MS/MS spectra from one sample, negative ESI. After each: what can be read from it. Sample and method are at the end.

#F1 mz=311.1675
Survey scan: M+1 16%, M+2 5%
big peaks (over 40%): 311.168 [precursor]. small peaks (up to 10%): 64.037 / 183.011 [C8H7O3S-] / 184.018 / 199.116 [C11H19OS-] / 245.851 / 262.979.
Result: Tentative composition C17H27O3S-. tR 4.1 min. CE 30.
Candidates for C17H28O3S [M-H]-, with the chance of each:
- C11-LAS, CCCCCCC(CCCC)c1ccc(S(=O)(=O)O)cc1 (17%)
- 4-undecan-3-ylbenzenesulfonic acid, CCCCCCCCC(CC)c1ccc(S(=O)(=O)O)cc1 (11%)
- 4-undecylbenzenesulfonic acid, CCCCCCCCCCCc1ccc(S(=O)(=O)O)cc1 (7%)
- not listed (65%)

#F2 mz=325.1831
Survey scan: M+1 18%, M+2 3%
big peaks (over 40%): 325.183 [precursor]. small peaks (up to 10%): 55.265 / 111.830 / 183.011 [C8H7O3S-] / 184.019.
Result: Tentatively 4-dodecan-2-ylbenzenesulfonic acid, CCCCCCCCCCC(C)c1ccc(S(=O)(=O)O)cc1 or a related isomer (C18H30O3S, [M-H]-). tR 4.1 min. CE 30.
Candidates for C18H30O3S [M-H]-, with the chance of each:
- 4-dodecan-2-ylbenzenesulfonic acid, CCCCCCCCCCC(C)c1ccc(S(=O)(=O)O)cc1 (38%)
- 4-dodecan-3-ylbenzenesulfonic acid, CCCCCCCCCC(CC)c1ccc(S(=O)(=O)O)cc1 (10%)
- not listed (52%)

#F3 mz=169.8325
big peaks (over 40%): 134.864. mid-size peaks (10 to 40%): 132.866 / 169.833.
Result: Reads as inorganic or metal-containing ion. A better scan would help confirm this. tR 4.4 min. CE 30.

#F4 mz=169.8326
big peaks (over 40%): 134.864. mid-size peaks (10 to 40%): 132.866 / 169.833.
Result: Reads as inorganic or metal-containing ion. A better scan would help confirm this. tR 4.4 min. CE 30.

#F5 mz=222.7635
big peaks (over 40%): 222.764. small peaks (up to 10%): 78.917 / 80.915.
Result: Reads as inorganic or metal-containing ion. tR 4.6 min. CE 30.

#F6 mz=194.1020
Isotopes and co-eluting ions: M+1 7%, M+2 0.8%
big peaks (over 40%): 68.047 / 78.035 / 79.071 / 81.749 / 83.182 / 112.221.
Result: Tentative composition C7H16NO5-. A better scan would help confirm this. Some main peaks are unassigned, so the spectrum may be mixed. tR 5.4 min. CE 30.

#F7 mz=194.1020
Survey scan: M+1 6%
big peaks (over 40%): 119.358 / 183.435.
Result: Tentative composition C7H16NO5-. A better scan would help confirm this. Some main peaks are unassigned, so the spectrum may be mixed. tR 5.4 min. CE 30.

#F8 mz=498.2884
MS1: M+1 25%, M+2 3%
big peaks (over 40%): 498.288 [precursor]. small peaks (up to 10%): 152.995 / 202.213 [C12H28NO-] / 249.052 / 259.231 / 269.249 [C17H33O2-] / 270.252 / 328.376.
Result: Tentative composition C26H44NO6S-. A better scan would help confirm this. tR 5.5 min. CE 30.
Candidates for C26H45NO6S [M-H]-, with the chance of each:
- Taurodeoxycholic acid, CC(CCC(=O)NCCS(=O)(=O)O)C1CCC2C3CCC4CC(O)CCC4(C)C3CC(O)C12C (19%)
- not listed (81%)

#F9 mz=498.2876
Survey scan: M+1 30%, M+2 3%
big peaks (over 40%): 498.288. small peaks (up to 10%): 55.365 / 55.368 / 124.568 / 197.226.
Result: Tentative composition C26H44NO6S-. A better scan would help confirm this. tR 5.5 min. CE 30.

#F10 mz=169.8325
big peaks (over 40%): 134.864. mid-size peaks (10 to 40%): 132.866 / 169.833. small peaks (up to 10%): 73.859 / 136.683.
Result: Reads as inorganic or metal-containing ion. A better scan would help confirm this. tR 5.5 min. CE 30.

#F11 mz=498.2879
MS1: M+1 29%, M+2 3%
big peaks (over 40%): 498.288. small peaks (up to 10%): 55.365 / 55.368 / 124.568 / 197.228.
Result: Tentative composition C26H44NO6S-. A better scan would help confirm this. tR 5.6 min. CE 30.

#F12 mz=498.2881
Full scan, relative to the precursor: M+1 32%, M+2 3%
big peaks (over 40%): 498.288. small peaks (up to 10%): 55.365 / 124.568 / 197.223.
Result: Tentative composition C26H44NO6S-. A better scan would help confirm this. tR 5.6 min. CE 30.

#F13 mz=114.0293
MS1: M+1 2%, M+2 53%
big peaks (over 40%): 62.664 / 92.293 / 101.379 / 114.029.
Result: Tentative composition C3H4N3O2-. Possibly formed in the source. Some main peaks are unassigned, so the spectrum may be mixed. tR 5.8 min. CE 30.

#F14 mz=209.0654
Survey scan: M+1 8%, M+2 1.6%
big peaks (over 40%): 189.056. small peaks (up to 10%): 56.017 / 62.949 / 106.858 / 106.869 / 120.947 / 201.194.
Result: Ion formula C7H13O7-; adduct and structure open. A better scan would help confirm this. Some main peaks are unassigned, so the spectrum may be mixed. tR 6.0 min. CE 30.

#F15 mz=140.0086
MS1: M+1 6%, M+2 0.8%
big peaks (over 40%): 97.003 [C3HN2O2- loss of HNCO]. mid-size peaks (10 to 40%): 54.332 / 55.219 / 56.477 / 67.021 / 73.510 / 83.682 / 96.083.
Result: Ion C4H2N3O3-, likely [M-H]- of C4H3N3O3; structure open. tR 6.1 min. CE 30.

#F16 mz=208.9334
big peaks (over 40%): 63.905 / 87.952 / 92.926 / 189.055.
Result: Reads as inorganic or metal-containing ion. tR 6.1 min. CE 30.

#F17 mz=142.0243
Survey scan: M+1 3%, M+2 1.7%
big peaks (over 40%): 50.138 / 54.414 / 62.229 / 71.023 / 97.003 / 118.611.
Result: Tentative composition C4H4N3O3-. A better scan would help confirm this. tR 6.1 min. CE 30.

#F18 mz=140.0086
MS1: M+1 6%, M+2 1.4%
big peaks (over 40%): 97.003 [C3HN2O2- loss of HNCO]. mid-size peaks (10 to 40%): 57.131 / 58.427 / 124.702.
Result: Ion C4H2N3O3-, likely [M-H]- of C4H3N3O3; structure open. A better scan would help confirm this. tR 6.1 min. CE 30.

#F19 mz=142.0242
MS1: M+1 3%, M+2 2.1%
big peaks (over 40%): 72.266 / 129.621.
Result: Tentative composition C4H4N3O3-. A better scan would help confirm this. Some main peaks are unassigned, so the spectrum may be mixed. tR 6.2 min. CE 30.

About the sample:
Organism or sample type: Homo sapiens
Instrument: Thermo Q Exactive Plus Orbitrap
Study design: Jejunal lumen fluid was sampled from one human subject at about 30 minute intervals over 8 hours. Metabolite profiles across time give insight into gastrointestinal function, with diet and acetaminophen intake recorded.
This injection: method: HILIC, negative mode; material: jejunum lumen supernatant; time: time point 19; factor: Time point 19
Data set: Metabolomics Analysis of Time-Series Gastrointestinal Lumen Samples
